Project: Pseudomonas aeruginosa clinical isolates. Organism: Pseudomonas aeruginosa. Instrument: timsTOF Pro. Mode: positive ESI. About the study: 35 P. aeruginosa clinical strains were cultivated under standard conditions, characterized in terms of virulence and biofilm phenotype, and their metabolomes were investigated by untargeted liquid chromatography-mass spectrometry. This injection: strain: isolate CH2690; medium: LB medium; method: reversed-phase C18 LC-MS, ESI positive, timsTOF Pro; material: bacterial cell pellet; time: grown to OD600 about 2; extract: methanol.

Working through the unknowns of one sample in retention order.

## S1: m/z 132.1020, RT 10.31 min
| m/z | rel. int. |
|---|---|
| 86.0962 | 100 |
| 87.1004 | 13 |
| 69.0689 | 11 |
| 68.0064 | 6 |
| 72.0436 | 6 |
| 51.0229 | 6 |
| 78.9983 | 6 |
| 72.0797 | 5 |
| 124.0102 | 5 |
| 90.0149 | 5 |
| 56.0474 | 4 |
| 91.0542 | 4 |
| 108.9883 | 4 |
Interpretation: Neutral losses: CH2O2 to 86.0962. [M+H]+ of C6H13NO2; a weak lead is Leucine, CC(C)CC(N)C(=O)O or something close to it. This scan alone may not settle the call.
Possible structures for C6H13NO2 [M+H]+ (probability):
0.52 Leucine, CC(C)CC(N)C(=O)O
0.08 Isoleucine, CCC(C)C(N)C(=O)O
0.40 other

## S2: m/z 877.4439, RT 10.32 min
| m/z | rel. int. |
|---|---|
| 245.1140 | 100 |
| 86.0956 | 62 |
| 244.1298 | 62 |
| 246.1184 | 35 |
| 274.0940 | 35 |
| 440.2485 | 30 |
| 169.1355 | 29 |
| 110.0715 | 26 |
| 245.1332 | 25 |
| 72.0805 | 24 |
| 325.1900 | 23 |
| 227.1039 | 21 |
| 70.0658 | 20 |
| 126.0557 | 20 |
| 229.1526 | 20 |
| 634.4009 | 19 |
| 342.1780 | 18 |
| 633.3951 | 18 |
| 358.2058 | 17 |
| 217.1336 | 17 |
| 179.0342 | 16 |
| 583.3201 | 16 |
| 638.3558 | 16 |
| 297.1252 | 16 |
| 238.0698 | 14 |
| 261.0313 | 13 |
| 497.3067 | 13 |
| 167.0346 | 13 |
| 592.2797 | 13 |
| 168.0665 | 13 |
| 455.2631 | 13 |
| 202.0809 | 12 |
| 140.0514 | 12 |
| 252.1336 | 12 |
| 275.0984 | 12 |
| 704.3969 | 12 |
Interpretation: By mass alone: 126.0557 C6H8NO2+, 110.0715 C5H8N3+, 72.0805 C4H10N+, 70.0658 C4H8N+. No formula scored well. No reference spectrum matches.

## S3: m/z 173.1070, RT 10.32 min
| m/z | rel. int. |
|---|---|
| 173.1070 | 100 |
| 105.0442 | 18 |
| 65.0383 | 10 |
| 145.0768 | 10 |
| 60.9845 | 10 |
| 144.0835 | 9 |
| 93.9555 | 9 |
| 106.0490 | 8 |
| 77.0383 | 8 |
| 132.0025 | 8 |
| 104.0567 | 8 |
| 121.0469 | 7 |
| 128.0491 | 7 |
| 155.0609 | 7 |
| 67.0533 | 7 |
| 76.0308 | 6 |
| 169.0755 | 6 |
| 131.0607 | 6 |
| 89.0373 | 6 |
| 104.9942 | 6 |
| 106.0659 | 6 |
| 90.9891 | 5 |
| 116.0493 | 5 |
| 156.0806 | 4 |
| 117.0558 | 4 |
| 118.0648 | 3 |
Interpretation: Neutral losses: C2H4 to 145.0768, C3H6 to 131.0607, C2H7N to 128.0491, C5H8 to 105.0442. Fragments: 145.0768 C9H9N2+, 128.0491 C9H6N+, 105.0442 C6H5N2+, 77.0383 C6H5+, 67.0533 C5H7+, 65.0383 C5H5+. Ion formula probably C11H13N2+.

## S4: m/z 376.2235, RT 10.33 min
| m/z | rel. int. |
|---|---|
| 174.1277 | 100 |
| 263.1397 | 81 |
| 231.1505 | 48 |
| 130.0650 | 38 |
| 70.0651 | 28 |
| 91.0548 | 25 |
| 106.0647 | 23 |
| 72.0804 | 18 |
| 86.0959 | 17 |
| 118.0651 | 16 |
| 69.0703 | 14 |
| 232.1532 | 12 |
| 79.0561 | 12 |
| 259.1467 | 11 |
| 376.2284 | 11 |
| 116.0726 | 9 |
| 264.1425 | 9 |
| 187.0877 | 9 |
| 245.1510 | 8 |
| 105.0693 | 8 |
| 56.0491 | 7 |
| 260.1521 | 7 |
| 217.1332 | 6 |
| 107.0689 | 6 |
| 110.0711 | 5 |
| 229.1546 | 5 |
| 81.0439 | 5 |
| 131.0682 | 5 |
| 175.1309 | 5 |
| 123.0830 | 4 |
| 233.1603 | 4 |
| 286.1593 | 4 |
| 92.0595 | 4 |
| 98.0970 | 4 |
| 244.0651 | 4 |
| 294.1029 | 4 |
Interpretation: Peaks explained: 263.1397 C14H19N2O3+, 174.1277 C12H16N+. Ion formula probably C20H30N3O4+. Class: Carboxylic acids and derivatives.

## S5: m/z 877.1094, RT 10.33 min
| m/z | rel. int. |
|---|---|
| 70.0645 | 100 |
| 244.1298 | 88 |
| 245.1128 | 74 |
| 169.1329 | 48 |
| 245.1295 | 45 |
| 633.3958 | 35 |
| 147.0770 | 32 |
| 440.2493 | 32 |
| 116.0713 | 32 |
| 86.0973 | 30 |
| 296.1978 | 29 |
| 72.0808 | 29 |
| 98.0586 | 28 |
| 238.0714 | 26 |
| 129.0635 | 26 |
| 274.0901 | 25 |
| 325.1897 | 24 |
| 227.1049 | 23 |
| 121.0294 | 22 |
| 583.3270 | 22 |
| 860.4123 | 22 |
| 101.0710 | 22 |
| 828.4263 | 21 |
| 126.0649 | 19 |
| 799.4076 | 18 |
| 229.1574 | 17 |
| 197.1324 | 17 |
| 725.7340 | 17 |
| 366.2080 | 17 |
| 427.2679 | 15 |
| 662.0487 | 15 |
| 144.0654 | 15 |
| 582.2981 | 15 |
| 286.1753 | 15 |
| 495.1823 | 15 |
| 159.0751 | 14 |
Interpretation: By mass alone: 147.0770 C5H11N2O3+, 144.0654 C6H10NO3+, 116.0713 C5H10NO2+, 101.0710 C4H9N2O+, 72.0808 C4H10N+, 70.0645 C4H8N+. No formula scored well. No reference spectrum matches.

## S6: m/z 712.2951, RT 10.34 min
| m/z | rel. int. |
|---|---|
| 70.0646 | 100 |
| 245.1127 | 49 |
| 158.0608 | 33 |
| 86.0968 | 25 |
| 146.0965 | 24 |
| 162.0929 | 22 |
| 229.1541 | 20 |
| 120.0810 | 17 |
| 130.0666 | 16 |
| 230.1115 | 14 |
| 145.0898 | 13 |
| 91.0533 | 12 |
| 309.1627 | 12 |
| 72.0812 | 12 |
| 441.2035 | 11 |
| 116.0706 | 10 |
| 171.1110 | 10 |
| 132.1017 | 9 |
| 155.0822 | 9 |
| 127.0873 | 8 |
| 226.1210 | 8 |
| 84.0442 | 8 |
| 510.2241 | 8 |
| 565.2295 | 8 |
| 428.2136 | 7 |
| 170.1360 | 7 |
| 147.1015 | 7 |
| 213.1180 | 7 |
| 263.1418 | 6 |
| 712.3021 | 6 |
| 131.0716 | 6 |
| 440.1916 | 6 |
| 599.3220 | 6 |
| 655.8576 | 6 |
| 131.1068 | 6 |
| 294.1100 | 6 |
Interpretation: By mass alone: 155.0822 C7H11N2O2+, 146.0965 C10H12N+, 127.0873 C6H11N2O+, 120.0810 C8H10N+, 116.0706 C5H10NO2+, 86.0968 C5H12N+, 72.0812 C4H10N+, 70.0646 C4H8N+. No formula scored well. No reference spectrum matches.

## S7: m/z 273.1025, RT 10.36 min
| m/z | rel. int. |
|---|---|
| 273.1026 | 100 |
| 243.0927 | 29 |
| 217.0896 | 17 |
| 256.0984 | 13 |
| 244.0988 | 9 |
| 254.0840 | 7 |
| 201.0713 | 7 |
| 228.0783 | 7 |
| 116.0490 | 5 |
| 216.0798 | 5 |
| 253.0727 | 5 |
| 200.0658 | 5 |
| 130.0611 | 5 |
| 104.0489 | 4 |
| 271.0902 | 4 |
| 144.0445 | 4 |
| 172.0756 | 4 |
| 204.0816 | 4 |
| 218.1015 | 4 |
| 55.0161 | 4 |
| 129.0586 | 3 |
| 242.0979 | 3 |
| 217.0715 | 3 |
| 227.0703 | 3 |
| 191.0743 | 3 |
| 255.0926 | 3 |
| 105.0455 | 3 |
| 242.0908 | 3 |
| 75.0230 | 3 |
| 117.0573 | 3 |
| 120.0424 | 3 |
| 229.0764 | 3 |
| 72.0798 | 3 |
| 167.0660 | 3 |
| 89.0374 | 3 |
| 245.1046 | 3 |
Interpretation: Neutral losses: H2O to 255.0926, CH2O to 243.0927. Ion C18H13N2O+, likely [M+H]+ of C18H12N2O; structure open.

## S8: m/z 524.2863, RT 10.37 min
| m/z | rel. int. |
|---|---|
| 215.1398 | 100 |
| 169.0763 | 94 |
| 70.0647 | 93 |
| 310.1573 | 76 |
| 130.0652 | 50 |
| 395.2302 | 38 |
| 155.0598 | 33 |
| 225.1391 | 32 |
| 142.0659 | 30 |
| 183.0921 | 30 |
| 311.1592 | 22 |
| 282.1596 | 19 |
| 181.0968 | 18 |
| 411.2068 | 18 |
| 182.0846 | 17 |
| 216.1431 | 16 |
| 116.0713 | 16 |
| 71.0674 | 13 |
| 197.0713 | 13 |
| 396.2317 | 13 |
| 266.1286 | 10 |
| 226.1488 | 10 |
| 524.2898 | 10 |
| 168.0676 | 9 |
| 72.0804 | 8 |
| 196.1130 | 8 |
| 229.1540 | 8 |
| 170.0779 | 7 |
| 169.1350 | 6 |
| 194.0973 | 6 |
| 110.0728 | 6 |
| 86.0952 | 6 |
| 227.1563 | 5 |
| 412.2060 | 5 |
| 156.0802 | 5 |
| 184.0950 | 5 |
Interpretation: By mass alone: 142.0659 C10H8N+, 130.0652 C9H8N+, 116.0713 C5H10NO2+, 72.0804 C4H10N+, 70.0647 C4H8N+. No formula scored well. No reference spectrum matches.

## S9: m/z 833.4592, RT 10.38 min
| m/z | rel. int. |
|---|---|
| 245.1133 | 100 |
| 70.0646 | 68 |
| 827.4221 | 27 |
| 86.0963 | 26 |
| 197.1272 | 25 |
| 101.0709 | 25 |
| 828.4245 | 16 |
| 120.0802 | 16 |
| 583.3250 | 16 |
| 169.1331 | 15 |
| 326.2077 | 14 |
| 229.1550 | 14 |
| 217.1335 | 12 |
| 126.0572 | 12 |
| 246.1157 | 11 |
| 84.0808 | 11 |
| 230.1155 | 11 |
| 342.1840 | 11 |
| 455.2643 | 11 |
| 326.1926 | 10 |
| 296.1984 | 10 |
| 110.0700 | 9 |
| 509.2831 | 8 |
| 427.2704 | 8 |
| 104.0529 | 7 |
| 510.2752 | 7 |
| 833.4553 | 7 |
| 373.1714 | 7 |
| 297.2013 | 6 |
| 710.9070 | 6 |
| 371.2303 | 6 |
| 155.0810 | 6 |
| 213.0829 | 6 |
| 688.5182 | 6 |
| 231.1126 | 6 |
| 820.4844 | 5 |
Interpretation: By mass alone: 120.0802 C8H10N+, 101.0709 C4H9N2O+, 86.0963 C5H12N+, 84.0808 C5H10N+, 70.0646 C4H8N+. No formula scored well. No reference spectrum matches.

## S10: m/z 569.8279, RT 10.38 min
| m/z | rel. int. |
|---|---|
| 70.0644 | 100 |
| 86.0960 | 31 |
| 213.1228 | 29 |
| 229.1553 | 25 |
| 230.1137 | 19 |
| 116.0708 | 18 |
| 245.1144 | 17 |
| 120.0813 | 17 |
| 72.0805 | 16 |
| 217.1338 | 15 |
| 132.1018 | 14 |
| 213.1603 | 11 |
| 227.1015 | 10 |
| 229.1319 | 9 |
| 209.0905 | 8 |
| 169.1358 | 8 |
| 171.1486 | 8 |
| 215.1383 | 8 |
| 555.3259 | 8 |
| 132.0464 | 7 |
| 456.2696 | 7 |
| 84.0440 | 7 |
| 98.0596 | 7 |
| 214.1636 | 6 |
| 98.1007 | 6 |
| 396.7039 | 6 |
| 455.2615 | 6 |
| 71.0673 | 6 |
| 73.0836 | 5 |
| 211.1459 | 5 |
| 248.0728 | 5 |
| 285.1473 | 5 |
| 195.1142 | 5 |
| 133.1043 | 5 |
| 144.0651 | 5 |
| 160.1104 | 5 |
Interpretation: By mass alone: 132.1018 C6H14NO2+, 120.0813 C8H10N+, 116.0708 C5H10NO2+, 86.0960 C5H12N+, 84.0440 C4H6NO+, 72.0805 C4H10N+. No formula scored well. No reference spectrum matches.

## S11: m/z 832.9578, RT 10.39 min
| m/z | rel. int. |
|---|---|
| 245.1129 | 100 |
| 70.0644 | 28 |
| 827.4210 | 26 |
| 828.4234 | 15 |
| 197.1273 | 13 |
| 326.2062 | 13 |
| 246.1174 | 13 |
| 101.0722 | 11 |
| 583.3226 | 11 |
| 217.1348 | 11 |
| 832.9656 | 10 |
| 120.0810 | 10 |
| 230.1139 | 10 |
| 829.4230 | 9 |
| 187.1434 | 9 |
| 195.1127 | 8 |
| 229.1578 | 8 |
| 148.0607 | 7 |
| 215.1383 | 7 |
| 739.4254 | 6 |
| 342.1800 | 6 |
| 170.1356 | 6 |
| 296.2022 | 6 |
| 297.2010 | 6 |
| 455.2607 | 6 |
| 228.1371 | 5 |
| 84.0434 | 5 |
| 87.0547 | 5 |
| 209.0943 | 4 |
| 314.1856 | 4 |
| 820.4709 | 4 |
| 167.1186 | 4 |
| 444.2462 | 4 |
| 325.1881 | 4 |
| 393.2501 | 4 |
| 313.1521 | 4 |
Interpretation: By mass alone: 148.0607 C5H10NO4+, 120.0810 C8H10N+. No formula scored well. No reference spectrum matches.

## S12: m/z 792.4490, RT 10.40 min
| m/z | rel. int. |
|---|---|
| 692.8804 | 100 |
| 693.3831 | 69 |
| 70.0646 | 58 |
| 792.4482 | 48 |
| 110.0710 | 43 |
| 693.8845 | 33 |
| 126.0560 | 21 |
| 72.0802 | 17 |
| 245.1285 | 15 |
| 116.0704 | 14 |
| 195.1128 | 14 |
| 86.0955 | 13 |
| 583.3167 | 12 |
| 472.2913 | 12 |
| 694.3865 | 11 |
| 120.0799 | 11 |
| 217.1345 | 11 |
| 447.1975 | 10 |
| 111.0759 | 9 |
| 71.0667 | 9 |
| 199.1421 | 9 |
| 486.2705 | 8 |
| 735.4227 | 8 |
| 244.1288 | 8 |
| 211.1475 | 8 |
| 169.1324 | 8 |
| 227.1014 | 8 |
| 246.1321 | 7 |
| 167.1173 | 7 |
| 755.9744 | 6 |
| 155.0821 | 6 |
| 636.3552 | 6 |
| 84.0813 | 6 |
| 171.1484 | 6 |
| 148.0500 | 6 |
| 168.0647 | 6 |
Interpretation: By mass alone: 155.0821 C7H11N2O2+, 148.0500 C7H6N3O+, 116.0704 C5H10NO2+, 110.0710 C5H8N3+, 84.0813 C5H10N+, 72.0802 C4H10N+, 70.0646 C4H8N+. No formula scored well. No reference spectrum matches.

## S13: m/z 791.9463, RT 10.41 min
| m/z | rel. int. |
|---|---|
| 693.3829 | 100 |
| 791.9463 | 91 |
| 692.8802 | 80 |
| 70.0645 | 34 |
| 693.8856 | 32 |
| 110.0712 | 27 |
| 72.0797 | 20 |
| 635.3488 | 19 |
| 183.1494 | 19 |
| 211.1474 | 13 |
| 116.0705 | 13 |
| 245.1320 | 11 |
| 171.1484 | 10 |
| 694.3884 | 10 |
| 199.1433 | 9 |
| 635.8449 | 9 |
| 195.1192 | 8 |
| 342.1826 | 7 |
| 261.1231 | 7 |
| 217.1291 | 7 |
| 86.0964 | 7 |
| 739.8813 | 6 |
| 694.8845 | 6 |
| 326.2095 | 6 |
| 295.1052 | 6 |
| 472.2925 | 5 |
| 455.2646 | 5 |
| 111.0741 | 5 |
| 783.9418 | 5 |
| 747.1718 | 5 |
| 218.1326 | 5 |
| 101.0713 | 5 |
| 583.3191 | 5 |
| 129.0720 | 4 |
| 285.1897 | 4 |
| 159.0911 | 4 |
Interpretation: By mass alone: 116.0705 C5H10NO2+, 110.0712 C5H8N3+, 86.0964 C5H12N+. No formula scored well. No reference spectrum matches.

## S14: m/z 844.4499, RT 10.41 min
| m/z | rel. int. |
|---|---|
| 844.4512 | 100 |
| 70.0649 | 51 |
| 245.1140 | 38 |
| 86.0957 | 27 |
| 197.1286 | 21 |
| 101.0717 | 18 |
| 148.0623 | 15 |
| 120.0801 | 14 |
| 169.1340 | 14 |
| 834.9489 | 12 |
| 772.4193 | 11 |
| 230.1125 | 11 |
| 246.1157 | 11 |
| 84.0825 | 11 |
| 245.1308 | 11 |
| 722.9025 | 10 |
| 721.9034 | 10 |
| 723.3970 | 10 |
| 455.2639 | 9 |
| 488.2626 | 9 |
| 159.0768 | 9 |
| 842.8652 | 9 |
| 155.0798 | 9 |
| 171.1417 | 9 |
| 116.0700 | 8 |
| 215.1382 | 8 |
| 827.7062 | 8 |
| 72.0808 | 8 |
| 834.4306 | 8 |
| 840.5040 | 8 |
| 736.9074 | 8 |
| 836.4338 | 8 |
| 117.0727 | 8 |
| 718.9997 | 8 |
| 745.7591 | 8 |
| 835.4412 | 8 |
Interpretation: By mass alone: 169.1340 C9H17N2O+, 159.0768 C6H11N2O3+, 101.0717 C4H9N2O+, 72.0808 C4H10N+, 70.0649 C4H8N+. No formula scored well. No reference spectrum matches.

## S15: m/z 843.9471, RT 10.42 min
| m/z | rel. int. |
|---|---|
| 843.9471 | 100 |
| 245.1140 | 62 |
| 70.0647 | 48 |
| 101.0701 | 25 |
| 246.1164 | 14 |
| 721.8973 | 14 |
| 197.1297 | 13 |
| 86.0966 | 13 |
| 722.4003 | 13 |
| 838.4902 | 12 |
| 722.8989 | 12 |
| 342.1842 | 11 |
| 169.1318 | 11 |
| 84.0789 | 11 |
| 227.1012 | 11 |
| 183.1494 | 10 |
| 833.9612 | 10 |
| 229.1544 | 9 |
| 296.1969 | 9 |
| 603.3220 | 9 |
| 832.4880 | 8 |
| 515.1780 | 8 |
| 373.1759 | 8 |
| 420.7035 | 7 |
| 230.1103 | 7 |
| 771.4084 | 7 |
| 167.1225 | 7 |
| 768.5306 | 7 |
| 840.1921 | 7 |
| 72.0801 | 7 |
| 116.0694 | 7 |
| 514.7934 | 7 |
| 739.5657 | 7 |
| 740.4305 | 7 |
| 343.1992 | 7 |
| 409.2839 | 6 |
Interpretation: By mass alone: 86.0966 C5H12N+, 70.0647 C4H8N+. No formula scored well. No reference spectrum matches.

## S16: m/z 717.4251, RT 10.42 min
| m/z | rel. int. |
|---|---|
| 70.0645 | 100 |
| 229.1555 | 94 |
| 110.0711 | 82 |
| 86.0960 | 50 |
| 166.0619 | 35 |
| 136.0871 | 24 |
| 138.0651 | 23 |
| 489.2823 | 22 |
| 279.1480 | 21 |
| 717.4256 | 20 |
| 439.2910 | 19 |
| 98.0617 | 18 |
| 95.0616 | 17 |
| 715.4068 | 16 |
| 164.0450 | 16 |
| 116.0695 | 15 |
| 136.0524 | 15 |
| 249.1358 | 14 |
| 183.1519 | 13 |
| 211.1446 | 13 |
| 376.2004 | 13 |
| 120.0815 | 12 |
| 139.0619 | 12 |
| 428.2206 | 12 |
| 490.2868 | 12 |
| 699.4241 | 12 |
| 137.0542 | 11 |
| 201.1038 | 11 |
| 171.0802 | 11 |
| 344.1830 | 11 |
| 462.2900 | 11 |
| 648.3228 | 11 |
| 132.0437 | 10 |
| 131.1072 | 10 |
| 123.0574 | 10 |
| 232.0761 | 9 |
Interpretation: By mass alone: 136.0871 C7H10N3+, 131.1072 C7H15O2+, 120.0815 C8H10N+, 110.0711 C5H8N3+, 86.0960 C5H12N+, 70.0645 C4H8N+. No formula scored well. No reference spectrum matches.
